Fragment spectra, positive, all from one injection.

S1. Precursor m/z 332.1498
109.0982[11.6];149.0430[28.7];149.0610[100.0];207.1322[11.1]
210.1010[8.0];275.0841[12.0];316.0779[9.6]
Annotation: The ion is C18H22NO5+. A better scan would help confirm this. RT = 591 s.
Possible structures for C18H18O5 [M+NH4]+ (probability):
Diethylene glycol dibenzoate, O=C(OCCOCCOC(=O)c1ccccc1)c1ccccc1 0.30
not listed 0.70
Assigned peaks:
149.0430 C5H9O5+
149.0610 C9H9O2+

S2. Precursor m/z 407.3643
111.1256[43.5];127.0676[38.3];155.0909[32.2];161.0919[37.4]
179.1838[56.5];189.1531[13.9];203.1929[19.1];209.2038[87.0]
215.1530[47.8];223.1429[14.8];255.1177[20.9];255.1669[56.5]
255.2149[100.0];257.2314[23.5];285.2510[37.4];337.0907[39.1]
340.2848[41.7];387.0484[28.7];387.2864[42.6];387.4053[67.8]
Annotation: Tentative composition C30H47+. A better scan would help confirm this. Some main peaks are unassigned, so the spectrum may be mixed. RT = 532 s

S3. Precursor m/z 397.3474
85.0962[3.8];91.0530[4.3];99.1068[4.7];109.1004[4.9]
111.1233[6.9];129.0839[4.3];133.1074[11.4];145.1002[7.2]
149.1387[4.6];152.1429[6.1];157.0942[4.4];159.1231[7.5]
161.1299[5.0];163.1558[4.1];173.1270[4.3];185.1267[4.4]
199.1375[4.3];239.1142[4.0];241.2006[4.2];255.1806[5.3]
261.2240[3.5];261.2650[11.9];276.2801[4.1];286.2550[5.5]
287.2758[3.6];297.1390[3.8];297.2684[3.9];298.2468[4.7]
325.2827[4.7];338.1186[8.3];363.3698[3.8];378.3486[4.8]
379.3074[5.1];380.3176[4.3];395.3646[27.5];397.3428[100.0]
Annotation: Tentative composition C28H45O+. A better scan would help confirm this. RT = 562 s

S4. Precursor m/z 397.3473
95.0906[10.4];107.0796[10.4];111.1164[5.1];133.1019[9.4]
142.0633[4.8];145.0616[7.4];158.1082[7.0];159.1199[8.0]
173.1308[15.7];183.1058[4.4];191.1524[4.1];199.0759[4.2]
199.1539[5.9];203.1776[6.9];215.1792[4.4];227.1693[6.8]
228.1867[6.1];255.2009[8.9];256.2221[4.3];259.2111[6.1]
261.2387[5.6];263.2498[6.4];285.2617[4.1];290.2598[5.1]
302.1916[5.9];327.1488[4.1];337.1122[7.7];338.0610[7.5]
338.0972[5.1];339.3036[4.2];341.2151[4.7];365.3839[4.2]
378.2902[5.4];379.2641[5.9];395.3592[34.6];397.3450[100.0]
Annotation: Tentative composition C28H45O+. A better scan would help confirm this. RT = 563 s

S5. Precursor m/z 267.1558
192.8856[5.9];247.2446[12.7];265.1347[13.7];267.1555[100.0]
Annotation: Tentative composition C15H23O4+. A better scan would help confirm this. RT = 593 s

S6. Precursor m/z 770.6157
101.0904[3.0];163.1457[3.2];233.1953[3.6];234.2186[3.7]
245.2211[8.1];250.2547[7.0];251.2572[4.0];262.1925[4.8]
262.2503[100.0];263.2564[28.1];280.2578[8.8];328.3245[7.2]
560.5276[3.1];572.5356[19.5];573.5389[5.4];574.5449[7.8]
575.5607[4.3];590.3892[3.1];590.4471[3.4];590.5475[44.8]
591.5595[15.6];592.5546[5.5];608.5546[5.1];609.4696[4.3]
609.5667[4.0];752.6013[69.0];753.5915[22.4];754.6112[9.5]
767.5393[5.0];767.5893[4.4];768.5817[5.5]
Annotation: C44H84NO9+; most likely C44H83NO9 as [M+H]+. No structure assigned. A better scan would help confirm this. RT = 563 s.
Assigned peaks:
250.2547 C17H32N+
262.2503 C18H32N+
328.3245 C20H42NO2+
572.5356 C38H70NO2+
574.5449 C34H72NO5+
575.5607 C42H71+
590.5475 C38H72NO3+
609.4696 C36H65O7+
752.6013 C44H82NO8+
753.5915 C44H81O9+

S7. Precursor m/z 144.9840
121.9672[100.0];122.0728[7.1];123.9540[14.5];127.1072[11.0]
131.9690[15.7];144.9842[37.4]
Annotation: Tentative composition C5H2N2NaS+. A better scan would help confirm this. Some main peaks are unassigned, so the spectrum may be mixed. RT = 579 s

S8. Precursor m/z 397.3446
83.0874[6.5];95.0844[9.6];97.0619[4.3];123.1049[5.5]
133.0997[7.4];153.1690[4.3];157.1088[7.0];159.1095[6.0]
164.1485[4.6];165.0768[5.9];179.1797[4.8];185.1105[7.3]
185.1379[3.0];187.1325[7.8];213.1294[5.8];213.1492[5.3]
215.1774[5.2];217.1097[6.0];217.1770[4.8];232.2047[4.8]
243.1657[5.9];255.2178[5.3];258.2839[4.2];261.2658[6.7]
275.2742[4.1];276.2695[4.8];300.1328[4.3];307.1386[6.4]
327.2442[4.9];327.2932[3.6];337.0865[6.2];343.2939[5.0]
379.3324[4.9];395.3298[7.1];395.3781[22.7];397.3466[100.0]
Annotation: Tentative composition C28H45O+. A better scan would help confirm this. RT = 564 s

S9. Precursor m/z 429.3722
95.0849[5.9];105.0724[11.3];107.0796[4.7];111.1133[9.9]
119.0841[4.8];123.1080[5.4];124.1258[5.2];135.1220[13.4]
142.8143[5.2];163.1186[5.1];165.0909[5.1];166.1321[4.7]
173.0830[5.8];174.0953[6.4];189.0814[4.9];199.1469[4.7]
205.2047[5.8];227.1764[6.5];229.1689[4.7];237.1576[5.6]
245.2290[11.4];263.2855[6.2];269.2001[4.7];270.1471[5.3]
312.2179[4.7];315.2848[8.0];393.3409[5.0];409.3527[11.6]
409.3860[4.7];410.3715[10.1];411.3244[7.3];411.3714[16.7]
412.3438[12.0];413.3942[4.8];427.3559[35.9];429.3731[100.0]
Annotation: Tentative composition C29H49O2+. A better scan would help confirm this. RT = 524 s

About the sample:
Source given for the study: environmental samples
Mass spectrometer: maXis
Treatment: cadaver decomposition
Material: soil swab near human cadaver
Method: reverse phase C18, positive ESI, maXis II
Setting: semi-arid steppe facility
Study: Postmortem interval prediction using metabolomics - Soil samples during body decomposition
